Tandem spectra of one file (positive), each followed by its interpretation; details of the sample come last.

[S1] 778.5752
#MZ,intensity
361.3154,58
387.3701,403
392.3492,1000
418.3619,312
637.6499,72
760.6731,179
Composition C45H81NO7P+; not identified further. A better scan would help confirm this. Elutes at 1313 s.

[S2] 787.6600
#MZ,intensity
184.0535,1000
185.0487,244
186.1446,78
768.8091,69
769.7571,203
A weak lead: SM 40:2;O2, C45H89N2O6P, [M+H]+. What was isolated is the M+2 isotope of that ion. Elutes at 1316 s.

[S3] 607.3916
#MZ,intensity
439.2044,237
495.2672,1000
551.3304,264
Ion C38H56O4P+, likely [M+H]+ of C38H55O4P; structure open. Elutes at 1268 s.
Fragment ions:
  439.2044 C26H32O4P+ (loss of C12H24)
  495.2672 C30H40O4P+ (loss of C8H16)
  551.3304 C34H48O4P+ (loss of C4H8)
Structure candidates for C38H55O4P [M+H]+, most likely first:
  0.16 CC(C)(C)c1ccc(OP(=O)(Oc2ccc(C(C)(C)C)cc2C(C)(C)C)Oc2ccc(C(C)(C)C)cc2C(C)(C)C)cc1 (in silico)
  0.04 (2-tert-butylphenyl) bis(2,4-ditert-butylphenyl) phosphate, CC(C)(C)c1ccc(OP(=O)(Oc2ccccc2C(C)(C)C)Oc2ccc(C(C)(C)C)cc2C(C)(C)C)c(C(C)(C)C)c1
  0.80 not listed

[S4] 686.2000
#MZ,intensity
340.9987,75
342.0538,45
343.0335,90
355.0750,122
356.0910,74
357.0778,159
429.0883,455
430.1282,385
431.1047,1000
Reads as siloxane background ion. A better scan would help confirm this. Elutes at 1303 s.

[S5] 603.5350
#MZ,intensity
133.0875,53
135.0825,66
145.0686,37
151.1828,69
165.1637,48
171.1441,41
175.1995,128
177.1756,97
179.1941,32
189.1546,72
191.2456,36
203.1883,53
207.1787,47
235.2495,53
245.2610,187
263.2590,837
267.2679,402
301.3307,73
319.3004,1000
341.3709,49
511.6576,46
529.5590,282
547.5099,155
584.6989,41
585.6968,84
Tentative composition C39H71O4+. Elutes at 1274 s.
Fragment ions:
  165.1637 C12H21+
  267.2679 C18H35O+
  319.3004 C22H39O+
  547.5099 C36H67O3+ (loss of C3H4O)

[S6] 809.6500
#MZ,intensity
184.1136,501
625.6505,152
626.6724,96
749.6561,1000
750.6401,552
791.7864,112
Tentative composition C47H90N2O6P+. A better scan would help confirm this. Elutes at 1265 s.
Fragment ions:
  750.6401 C45H87N2O4P+•

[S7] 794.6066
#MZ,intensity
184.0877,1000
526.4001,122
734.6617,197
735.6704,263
Tentative composition C46H85NO7P+. Class: Glycerophospholipids. A better scan would help confirm this. Elutes at 1293 s.
Fragment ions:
  184.0877 C13H12O+•

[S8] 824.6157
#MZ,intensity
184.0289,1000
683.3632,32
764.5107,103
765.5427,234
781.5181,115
Tentative composition C47H87NO8P+. A better scan would help confirm this. Elutes at 1291 s.
Fragment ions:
  184.0289 C8H9O3P+•
  765.5427 C44H78O8P+ (loss of C3H9N)

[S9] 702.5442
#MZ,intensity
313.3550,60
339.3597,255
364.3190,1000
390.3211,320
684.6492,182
Composition C39H77NO7P+; not identified further. A better scan would help confirm this. Elutes at 1303 s.

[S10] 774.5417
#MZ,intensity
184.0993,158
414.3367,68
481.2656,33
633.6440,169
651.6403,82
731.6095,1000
Tentative composition C43H78NNaO7P+. Another ion of the same compound would help confirm this. Some main peaks are unassigned, so the spectrum may be mixed. Elutes at 1309 s.

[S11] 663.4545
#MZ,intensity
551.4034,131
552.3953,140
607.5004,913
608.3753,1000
Composition C42H64O4P+; not identified further. A better scan would help confirm this. Some main peaks are unassigned, so the spectrum may be mixed. Elutes at 1263 s.

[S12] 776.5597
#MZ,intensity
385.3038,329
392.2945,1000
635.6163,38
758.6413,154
Tentative composition C45H79NO7P+. A better scan would help confirm this. Elutes at 1295 s.

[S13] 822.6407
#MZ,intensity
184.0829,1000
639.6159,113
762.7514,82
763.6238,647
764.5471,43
Tentative composition C48H89NO7P+. A better scan would help confirm this. Elutes at 1298 s.

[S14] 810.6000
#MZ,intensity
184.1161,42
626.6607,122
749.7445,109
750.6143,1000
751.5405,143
A weak lead: PC 38:4, C46H84NO8P, [M+H]+. Elutes at 1253 s.
Fragment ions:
  626.6607 C44H84N+ (loss of C2HO8P)

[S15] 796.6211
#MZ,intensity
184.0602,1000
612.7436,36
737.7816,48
A weak lead: PC 38:2, C46H88NO8P, [M+H-H2O]+. Elutes at 1251 s.
Fragment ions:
  184.0602 C8H10NO4+

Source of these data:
Species: Homo sapiens
Instrument: LTQ Velos ETD
Study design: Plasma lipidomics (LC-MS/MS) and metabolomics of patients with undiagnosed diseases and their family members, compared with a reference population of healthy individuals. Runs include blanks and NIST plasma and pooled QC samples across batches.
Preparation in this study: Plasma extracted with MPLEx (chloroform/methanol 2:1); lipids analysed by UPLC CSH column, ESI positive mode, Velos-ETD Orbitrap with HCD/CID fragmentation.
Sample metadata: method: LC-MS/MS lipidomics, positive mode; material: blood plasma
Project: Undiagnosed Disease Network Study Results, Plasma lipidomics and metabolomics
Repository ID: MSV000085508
